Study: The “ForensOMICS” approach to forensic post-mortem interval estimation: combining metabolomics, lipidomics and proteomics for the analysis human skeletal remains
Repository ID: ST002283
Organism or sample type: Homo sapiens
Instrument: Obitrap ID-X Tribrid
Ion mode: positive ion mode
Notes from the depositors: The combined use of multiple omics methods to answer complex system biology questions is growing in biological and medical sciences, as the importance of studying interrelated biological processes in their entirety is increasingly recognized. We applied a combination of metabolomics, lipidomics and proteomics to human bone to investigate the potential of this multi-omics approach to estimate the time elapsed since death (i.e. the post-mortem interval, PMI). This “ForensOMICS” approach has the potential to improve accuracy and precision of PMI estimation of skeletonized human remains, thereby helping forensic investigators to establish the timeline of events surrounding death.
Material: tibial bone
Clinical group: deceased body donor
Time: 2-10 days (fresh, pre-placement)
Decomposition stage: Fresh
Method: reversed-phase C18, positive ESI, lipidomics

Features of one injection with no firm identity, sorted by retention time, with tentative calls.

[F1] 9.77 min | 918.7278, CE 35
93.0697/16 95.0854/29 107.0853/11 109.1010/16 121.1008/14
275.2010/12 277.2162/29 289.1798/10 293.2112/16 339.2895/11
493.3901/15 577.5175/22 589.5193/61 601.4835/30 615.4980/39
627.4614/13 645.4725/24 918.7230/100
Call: By mass alone: 121.1008 C9H13+, 109.1010 C8H13+, 107.0853 C8H11+, 95.0854 C7H11+, 93.0697 C7H9+. No confident formula. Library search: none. The spectrum may be mixed.

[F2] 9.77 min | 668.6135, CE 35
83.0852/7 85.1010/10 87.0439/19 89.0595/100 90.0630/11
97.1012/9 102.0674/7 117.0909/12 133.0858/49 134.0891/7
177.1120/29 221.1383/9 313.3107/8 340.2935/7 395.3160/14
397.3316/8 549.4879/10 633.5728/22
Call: By mass alone: 117.0909 C6H13O2+, 97.1012 C7H13+, 89.0595 C4H9O2+, 87.0439 C4H7O2+, 85.1010 C6H13+, 83.0852 C6H11+. No confident formula. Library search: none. The spectrum may be mixed.

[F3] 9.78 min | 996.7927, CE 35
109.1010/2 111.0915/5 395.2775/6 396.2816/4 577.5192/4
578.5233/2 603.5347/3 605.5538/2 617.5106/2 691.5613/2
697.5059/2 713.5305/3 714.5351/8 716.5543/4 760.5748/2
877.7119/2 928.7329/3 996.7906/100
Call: By mass alone: 111.0915 C6H11N2+, 109.1010 C8H13+. No confident formula. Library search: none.
